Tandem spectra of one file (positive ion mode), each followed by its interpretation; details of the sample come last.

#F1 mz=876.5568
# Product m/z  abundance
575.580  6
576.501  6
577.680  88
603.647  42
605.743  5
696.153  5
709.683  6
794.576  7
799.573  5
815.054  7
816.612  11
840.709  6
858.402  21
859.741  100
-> Ion formula probably C45H83NO13P+. Some main peaks are unassigned, so the spectrum may be mixed. Eluted at 15.0 min.

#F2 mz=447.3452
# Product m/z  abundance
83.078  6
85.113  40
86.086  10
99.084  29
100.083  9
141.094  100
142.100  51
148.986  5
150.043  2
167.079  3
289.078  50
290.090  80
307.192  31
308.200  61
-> Ion formula probably C28H47O4+. This scan alone may not settle the call. Some main peaks are unassigned, so the spectrum may be mixed. Eluted at 15.0 min.

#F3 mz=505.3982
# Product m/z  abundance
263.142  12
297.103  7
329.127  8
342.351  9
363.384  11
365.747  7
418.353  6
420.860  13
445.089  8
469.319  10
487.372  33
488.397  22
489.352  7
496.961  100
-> Ion formula probably C30H53N2O4+. This scan alone may not settle the call. Eluted at 15.1 min.

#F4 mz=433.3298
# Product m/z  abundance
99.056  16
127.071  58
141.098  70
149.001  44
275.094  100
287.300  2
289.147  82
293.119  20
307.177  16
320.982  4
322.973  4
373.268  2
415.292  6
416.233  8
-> Ion formula probably C27H45O4+. This scan alone may not settle the call. Some main peaks are unassigned, so the spectrum may be mixed. Eluted at 15.2 min.

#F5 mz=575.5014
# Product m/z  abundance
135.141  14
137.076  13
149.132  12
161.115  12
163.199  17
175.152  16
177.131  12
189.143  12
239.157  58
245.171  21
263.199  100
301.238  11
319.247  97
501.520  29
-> Ion formula probably C37H67O4+. Eluted at 15.2 min.

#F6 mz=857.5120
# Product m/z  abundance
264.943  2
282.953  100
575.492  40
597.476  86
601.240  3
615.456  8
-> Composition C43H79NaO13P+; not identified further. Likely class: Glycerophospholipids. This scan alone may not settle the call. Estimated probability 0.95. Eluted at 15.2 min.

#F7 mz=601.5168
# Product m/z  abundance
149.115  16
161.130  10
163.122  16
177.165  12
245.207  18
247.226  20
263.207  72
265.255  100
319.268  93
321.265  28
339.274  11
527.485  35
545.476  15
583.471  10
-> Ion formula probably C39H69O4+. This scan alone may not settle the call. Eluted at 15.4 min.

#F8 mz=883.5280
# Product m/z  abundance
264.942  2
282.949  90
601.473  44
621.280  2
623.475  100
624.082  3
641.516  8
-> Ion formula probably C47H80O13P+. This scan alone may not settle the call. Estimated probability 0.64. Eluted at 15.5 min.
Fragment ions: 601.473: C38H66O3P+; 282.949: C6H4O11P+

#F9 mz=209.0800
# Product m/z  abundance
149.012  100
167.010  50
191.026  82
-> Composition C11H13O4+; not identified further. This scan alone may not settle the call. Some main peaks are unassigned, so the spectrum may be mixed. Eluted at 15.5 min.

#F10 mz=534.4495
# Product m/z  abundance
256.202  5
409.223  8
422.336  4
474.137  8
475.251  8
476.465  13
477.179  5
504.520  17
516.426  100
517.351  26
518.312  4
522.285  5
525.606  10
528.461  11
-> Ion formula probably C33H60NO4+. This scan alone may not settle the call. Some main peaks are unassigned, so the spectrum may be mixed. Eluted at 15.6 min.

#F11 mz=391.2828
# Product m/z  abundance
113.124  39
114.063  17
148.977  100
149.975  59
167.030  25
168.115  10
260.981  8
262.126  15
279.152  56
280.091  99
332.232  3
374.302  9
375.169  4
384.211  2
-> Ion formula probably C24H39O4+. This scan alone may not settle the call. Some main peaks are unassigned, so the spectrum may be mixed. Eluted at 15.6 min.

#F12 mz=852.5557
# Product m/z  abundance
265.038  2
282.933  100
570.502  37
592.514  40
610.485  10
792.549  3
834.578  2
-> Ion formula probably C48H79NNaO10+. This ion alone may not settle the call. Some main peaks are unassigned, so the spectrum may be mixed. Eluted at 15.7 min.

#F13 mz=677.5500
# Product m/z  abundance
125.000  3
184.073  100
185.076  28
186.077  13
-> Reads as inorganic or metal-containing ion. This scan alone may not settle the call. Estimated probability 0.70. Eluted at 15.8 min.

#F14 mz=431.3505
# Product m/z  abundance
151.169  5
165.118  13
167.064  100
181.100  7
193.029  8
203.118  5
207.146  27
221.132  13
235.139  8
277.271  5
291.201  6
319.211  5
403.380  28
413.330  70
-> Composition C28H47O3+; not identified further. This scan alone may not settle the call. Some main peaks are unassigned, so the spectrum may be mixed. Eluted at 15.9 min.

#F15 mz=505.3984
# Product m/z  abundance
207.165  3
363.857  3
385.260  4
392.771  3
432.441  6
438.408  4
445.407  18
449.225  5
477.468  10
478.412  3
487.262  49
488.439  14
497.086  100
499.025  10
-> Ion formula probably C30H53N2O4+. This scan alone may not settle the call. Some main peaks are unassigned, so the spectrum may be mixed. Eluted at 16.0 min.

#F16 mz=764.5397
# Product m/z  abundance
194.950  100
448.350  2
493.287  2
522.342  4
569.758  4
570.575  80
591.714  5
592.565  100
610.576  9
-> Ion formula probably C40H79NO10P+. This scan alone may not settle the call. Eluted at 16.0 min.

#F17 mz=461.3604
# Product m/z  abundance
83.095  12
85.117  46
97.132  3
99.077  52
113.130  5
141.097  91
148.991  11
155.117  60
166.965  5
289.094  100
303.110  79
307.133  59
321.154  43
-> Ion formula probably C29H49O4+. This scan alone may not settle the call. Some main peaks are unassigned, so the spectrum may be mixed. Eluted at 16.1 min.

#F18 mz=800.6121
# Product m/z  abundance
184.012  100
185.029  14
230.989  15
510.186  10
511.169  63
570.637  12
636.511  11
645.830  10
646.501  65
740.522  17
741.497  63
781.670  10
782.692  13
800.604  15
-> Ion formula probably C45H87NO8P+. This scan alone may not settle the call. Some main peaks are unassigned, so the spectrum may be mixed. Eluted at 16.1 min.

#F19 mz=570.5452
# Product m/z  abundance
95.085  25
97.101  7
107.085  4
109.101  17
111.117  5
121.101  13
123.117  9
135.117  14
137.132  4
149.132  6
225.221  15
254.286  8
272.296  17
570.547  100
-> Fragments with one fitting formula: 149.132 C11H17+, 137.132 C10H17+, 135.117 C10H15+, 123.117 C9H15+, 121.101 C9H13+, 111.117 C8H15+, 109.101 C8H13+, 107.085 C8H11+, 97.101 C7H13+, 95.085 C7H11+. No confident formula. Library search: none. Eluted at 16.1 min.

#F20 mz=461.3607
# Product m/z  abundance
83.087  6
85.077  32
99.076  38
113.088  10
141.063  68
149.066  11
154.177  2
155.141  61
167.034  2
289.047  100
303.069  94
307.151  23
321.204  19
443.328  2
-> Composition C29H49O4+; not identified further. This scan alone may not settle the call. Some main peaks are unassigned, so the spectrum may be mixed. Eluted at 16.8 min.

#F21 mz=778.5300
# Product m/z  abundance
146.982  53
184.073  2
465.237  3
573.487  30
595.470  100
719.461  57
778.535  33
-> Ion formula probably C42H78NNaO8P+. Likely class: Glycerophospholipids. Estimated probability 0.51. Eluted at 16.9 min.
Fragment ions: 778.535: C42H78NNaO8P+ precursor; 719.461: C39H69NaO8P+ (C3H9N lost); 573.487: C37H65O4+; 146.982: C2H5NaO4P+

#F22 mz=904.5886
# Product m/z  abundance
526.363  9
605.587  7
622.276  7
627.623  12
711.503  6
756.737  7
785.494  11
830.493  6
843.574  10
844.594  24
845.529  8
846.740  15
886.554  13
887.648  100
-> Ion formula probably C47H87NO13P+. Eluted at 17.0 min.

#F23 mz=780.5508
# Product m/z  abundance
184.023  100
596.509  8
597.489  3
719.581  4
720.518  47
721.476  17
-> Likely the lipid PC 36:5 (C44H78NO8P, [M+H]+). Estimated probability 0.82. Eluted at 17.0 min.
Fragment ions: 184.023: C7H6NO5+

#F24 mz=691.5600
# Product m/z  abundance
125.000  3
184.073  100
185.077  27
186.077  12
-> Reads as inorganic or metal-containing ion. This scan alone may not settle the call. Estimated probability 0.78. Eluted at 17.1 min.

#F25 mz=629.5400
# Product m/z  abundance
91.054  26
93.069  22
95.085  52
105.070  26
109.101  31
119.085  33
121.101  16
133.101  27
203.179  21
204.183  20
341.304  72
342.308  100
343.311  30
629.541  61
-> Ion formula probably C41H71O4+. What was isolated is the M+2 isotope of that ion. Estimated probability 0.68. Eluted at 17.1 min.

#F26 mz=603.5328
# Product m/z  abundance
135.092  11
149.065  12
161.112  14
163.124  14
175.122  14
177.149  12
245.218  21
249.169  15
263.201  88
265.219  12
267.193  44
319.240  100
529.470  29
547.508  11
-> Ion formula probably C39H71O4+. Eluted at 17.2 min.

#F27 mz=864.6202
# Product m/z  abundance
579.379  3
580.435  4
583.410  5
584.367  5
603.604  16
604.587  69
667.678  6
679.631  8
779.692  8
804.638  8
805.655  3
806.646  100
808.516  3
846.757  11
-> Ion formula probably C46H90NO11S+. This scan alone may not settle the call. Estimated probability 0.70. Eluted at 17.3 min.
Fragment ions: 603.604: C41H79O2+

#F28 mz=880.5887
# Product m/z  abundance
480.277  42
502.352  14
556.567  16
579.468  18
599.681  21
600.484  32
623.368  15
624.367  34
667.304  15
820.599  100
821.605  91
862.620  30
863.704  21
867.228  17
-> Ion formula probably C45H87NO13P+. This scan alone may not settle the call. Eluted at 17.3 min.

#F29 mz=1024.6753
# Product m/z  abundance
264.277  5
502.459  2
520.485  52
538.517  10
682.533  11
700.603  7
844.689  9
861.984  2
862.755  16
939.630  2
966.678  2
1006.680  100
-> Composition C52H98NO18+; not identified further. This scan alone may not settle the call. Eluted at 17.6 min.

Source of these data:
Species: Homo sapiens
Instrument: LTQ Velos ETD
Clinical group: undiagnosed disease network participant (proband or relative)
Method: LC-MS/MS lipidomics, positive mode
Material: blood plasma
Data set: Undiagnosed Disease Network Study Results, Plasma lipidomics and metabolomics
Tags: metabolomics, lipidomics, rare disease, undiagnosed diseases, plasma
